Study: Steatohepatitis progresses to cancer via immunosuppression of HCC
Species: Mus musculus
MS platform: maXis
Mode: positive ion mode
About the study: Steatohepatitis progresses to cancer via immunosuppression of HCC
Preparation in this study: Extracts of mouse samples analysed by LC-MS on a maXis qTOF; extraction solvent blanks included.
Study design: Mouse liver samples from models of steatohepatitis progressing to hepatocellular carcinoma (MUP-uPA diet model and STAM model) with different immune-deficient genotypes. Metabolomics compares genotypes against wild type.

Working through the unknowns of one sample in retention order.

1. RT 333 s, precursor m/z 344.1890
BIG PEAKS (> 20 %): 342.265, 239.145, 85.029 [C4H5O2+], 344.184, 223.169 [C14H23O2+], 222.184 [C14H24NO+], 240.231 [C15H30NO+], 155.143 [C10H19O+]
MID-SIZE PEAKS (5–20 %): 283.192 [C16H27O4+], 326.170, 240.194 [C14H26NO2+], 280.177, 342.169, 327.164 [C17H27O4S+], 160.039 [C9H6NO2+], 325.256, 258.156, 193.093, 275.188, 193.117, 217.122 [C14H17O2+], 86.032, 156.155, 122.028 [C3H8NO2S+], 140.030, 304.130, 277.121, 81.072
Annotation?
C17H30NO4S+; most likely C17H29NO4S as [M+H]+. No structure assigned. This scan alone may not settle the call.

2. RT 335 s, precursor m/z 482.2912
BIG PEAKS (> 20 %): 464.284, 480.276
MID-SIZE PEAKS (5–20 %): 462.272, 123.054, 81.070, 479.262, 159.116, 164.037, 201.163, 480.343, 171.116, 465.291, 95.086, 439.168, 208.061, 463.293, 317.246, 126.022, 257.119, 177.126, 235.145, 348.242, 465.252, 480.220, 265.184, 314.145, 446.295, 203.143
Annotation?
Mass differences fit H2O to 464.284. Small ions: 95.086 C7H11+, 81.070 C6H9+. Formula: undetermined. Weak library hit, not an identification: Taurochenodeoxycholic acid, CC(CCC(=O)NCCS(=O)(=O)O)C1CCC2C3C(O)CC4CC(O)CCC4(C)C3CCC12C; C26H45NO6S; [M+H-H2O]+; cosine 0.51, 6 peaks.

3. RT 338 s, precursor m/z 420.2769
BIG PEAKS (> 20 %): 420.278 [precursor], 402.266 [C21H40NO4S+]
MID-SIZE PEAKS (5–20 %): 418.266, 122.027 [C3H8NO2S+], 402.234, 403.260, 263.237 [C18H31O+], 281.248 [C18H33O2+], 126.021 [C2H8NO3S+], 83.087 [C6H11+], 197.081 [C10H13O4+], 109.100 [C8H13+], 81.069 [C6H9+], 97.101 [C7H13+], 111.116 [C8H15+], 151.109, 245.227, 297.199, 121.101 [C9H13+], 175.146 [C13H19+], 179.142 [C12H19O+]
SMALL PEAKS (≤ 5 %): 141.090 [C8H13O2+], 155.112, 385.227, 418.226, 383.325, 189.125, 139.112 [C9H15O+]
What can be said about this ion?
C21H42NO5S+; most likely C21H41NO5S as [M+H]+. No structure assigned.

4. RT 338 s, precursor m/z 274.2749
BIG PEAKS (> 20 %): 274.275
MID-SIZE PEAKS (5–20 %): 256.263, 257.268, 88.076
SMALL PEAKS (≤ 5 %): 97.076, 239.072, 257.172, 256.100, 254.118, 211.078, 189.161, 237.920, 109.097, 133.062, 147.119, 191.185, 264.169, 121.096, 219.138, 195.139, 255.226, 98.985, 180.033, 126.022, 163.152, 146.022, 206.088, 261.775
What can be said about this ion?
Best ion formula, uncertain: C16H36NO2+.

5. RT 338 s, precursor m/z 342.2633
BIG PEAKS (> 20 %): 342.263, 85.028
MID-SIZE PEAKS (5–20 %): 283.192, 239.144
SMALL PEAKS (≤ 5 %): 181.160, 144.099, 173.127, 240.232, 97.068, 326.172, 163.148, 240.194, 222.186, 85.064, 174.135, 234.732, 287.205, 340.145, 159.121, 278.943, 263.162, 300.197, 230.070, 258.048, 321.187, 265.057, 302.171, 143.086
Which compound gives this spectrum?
Best ion formula, uncertain: C19H36NO4+.

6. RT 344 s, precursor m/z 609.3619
BIG PEAKS (> 20 %): 433.331 [C27H45O4+], 415.319 [C27H43O3+], 434.335
MID-SIZE PEAKS (5–20 %): 489.285 [C28H41O7+], 397.308 [C27H41O2+], 271.207 [C19H27O+], 269.193 [C19H25O+], 587.254, 471.284, 416.319, 569.246, 398.316, 607.390, 606.384, 145.121 [C8H17O2+], 159.119, 299.236 [C21H31O+], 127.114, 585.243, 451.336, 490.293, 453.267 [C21H41O10+], 303.234 [C20H31O2+], 567.226, 171.120, 588.262, 594.341, 289.220
Identity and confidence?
Best ion formula, uncertain: C33H53O10+.

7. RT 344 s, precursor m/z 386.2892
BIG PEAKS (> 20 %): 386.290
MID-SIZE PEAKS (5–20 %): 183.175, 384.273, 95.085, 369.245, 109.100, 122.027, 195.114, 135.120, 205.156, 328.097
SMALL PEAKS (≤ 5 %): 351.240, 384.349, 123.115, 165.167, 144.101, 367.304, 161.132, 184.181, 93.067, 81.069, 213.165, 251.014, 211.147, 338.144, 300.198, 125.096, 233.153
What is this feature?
Best ion formula, uncertain: C21H40NO5+.

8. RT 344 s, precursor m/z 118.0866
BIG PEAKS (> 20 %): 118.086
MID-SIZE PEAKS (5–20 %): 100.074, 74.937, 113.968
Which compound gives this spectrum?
Best ion formula, uncertain: C5H12NO2+.

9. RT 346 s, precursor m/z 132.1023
BIG PEAKS (> 20 %): 132.102 [precursor], 86.097 [C5H12N+], 113.964
MID-SIZE PEAKS (5–20 %): 87.054, 114.055, 115.961, 118.036
Annotation?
C6H14NO2+; most likely C6H13NO2 as [M+H]+. No structure assigned. Class: Carboxylic acids and derivatives. This scan alone may not settle the call.
Possible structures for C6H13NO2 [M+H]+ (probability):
  41% Leucine, CC(C)CC(N)C(=O)O
  9% Isoleucine, CCC(C)C(N)C(=O)O
  50% other

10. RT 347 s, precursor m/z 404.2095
BIG PEAKS (> 20 %): 241.181 [C14H25O3+], 223.169 [C14H23O2+], 164.037 [C5H10NO3S+], 126.023 [C2H8NO3S+], 124.037, 130.049 [C5H8NO3+]
MID-SIZE PEAKS (5–20 %): 125.061 [C7H9O2+], 205.160, 279.228, 242.182, 122.027 [C3H8NO2S+], 402.319, 404.214 [precursor], 129.073 [C7H13S+], 402.226, 394.128, 388.263, 239.175, 389.277, 145.099, 386.201 [C19H32NO5S+], 387.220, 97.029 [C5H5O2+], 113.101, 173.133 [C13H17+], 305.248, 246.155, 221.154 [C14H21O2+]
What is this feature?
Best ion formula, uncertain: C19H34NO6S+.

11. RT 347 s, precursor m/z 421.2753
BIG PEAKS (> 20 %): 402.267, 421.274 [precursor], 197.078, 263.237 [C18H31O+], 97.103, 419.236, 133.102 [C10H13+], 277.217 [C18H29O2+], 245.227 [C18H29+], 403.262 [C26H36NaO2+], 281.248 [C18H33O2+], 189.164 [C14H21+]
MID-SIZE PEAKS (5–20 %): 95.085 [C7H11+], 165.087 [C8H14NaO2+], 122.032, 305.248 [C20H33O2+], 132.010, 189.118, 160.039, 165.164 [C12H21+], 321.239, 419.345, 153.130, 107.087 [C8H11+], 119.084, 163.107, 164.038, 147.117 [C11H15+]
What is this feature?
Best ion formula, uncertain: C26H38NaO3+. Another ion of the same compound would help confirm this.

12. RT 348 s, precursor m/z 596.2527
BIG PEAKS (> 20 %): 197.079 [C10H13O4+], 462.268, 498.284 [C26H44NO6S+], 480.277, 337.255, 126.022 [C2H8NO3S+], 463.272, 208.064 [C7H14NO4S+], 593.340, 165.091 [C10H13O2+], 594.335, 299.143 [C22H19O+]
MID-SIZE PEAKS (5–20 %): 135.079 [C9H11O+], 167.068, 198.083, 594.378, 419.316, 596.258 [precursor], 324.126, 381.324, 171.115 [C13H15+], 185.134 [C11H21S+], 204.083, 227.181, 575.350, 267.100 [C17H15O3+], 160.042 [C6H10NO2S+], 161.132 [C12H17+]
What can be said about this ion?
Best ion formula, uncertain: C26H46NO10S2+.
Possible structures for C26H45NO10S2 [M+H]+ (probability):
  10% 3-Sulfocholyltaurine, CC(CCC(=O)NCCS(=O)(=O)O)C1CCC2C3C(O)CC4CC(OS(=O)(=O)O)CCC4(C)C3CC(O)C12C
  90% other

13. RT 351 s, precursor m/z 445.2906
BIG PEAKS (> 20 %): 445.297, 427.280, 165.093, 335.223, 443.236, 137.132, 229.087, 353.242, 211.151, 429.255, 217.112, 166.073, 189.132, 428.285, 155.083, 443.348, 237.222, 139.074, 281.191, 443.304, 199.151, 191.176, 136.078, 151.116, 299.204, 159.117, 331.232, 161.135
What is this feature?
Best ion formula, uncertain: C27H41O5+. This scan alone may not settle the call. Much of the strong signal is not assigned to this ion.

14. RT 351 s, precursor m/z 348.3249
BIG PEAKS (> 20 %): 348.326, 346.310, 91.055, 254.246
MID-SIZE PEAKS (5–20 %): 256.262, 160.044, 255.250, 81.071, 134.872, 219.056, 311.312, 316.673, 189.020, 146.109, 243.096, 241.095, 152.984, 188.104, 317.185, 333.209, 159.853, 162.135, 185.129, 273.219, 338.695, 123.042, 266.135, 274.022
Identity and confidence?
Best ion formula, uncertain: C23H42NO+. This scan alone may not settle the call.

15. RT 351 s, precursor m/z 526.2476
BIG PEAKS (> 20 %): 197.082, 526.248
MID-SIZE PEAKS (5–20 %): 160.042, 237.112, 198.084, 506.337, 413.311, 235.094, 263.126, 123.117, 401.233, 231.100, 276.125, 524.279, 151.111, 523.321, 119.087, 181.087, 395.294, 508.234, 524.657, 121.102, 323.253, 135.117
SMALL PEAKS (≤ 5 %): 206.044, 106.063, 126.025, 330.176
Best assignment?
Small ions: 123.117 C9H15+, 121.102 C9H13+. Formula: undetermined. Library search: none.

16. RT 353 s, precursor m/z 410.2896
BIG PEAKS (> 20 %): 410.292 [precursor], 189.165 [C14H21+]
MID-SIZE PEAKS (5–20 %): 133.102 [C10H13+], 121.104, 109.099, 207.175 [C14H23O+]
SMALL PEAKS (≤ 5 %): 395.288, 253.196, 119.086 [C9H11+], 408.167, 245.155, 112.093, 203.143 [C14H19O+], 223.201, 408.309, 151.113 [C10H15O+], 391.244, 227.092 [C11H15O5+], 408.279, 163.150, 301.142, 128.069 [C6H10NO2+], 149.094 [C10H13O+], 181.087 [C10H13O3+], 408.220, 143.087, 144.104, 199.113 [C14H15O+]
Identity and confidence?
Best ion formula, uncertain: C23H40NO5+.

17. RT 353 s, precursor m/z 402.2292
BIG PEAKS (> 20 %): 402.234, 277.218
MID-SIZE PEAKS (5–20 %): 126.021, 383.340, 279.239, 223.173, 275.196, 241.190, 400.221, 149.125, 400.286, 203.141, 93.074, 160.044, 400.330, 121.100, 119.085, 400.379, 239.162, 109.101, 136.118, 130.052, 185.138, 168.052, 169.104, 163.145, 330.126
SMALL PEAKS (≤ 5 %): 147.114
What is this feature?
Best ion formula, uncertain: C20H36NO5S+. This scan alone may not settle the call.

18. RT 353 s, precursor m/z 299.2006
BIG PEAKS (> 20 %): 299.200 [precursor], 145.101 [C11H13+]
MID-SIZE PEAKS (5–20 %): 284.179, 285.186 [C19H25O2+], 146.105, 169.101 [C13H13+]
SMALL PEAKS (≤ 5 %): 193.122 [C12H17O2+], 171.118 [C13H15+], 185.131 [C14H17+], 128.060, 167.084 [C13H11+], 147.119, 165.164 [C12H21+], 133.106, 290.151, 198.139, 199.152, 207.173 [C14H23O+], 253.192, 189.162 [C14H21+], 163.149 [C12H19+], 211.152, 279.225, 164.059, 197.125, 225.179, 271.802, 297.184
Which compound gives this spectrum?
Best ion formula, uncertain: C20H27O2+.

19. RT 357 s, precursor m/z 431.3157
BIG PEAKS (> 20 %): 431.316 [precursor], 413.306 [C27H41O3+], 395.296 [C27H39O2+], 85.028 [C4H5O2+], 269.213 [C16H29O3+], 251.200 [C16H27O2+], 223.206 [C15H27O+]
MID-SIZE PEAKS (5–20 %): 95.085 [C7H11+], 414.313, 415.324, 197.134 [C15H17+], 277.218 [C18H29O2+], 411.287, 397.314, 163.112 [C11H15O+], 239.181 [C18H23+], 370.207, 429.184, 149.132 [C11H17+], 287.221 [C16H31O4+], 413.265, 211.148 [C16H19+], 255.218, 429.315, 429.240, 164.035, 173.100, 121.067
Which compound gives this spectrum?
Composition C27H43O4+; not identified further. This scan alone may not settle the call.
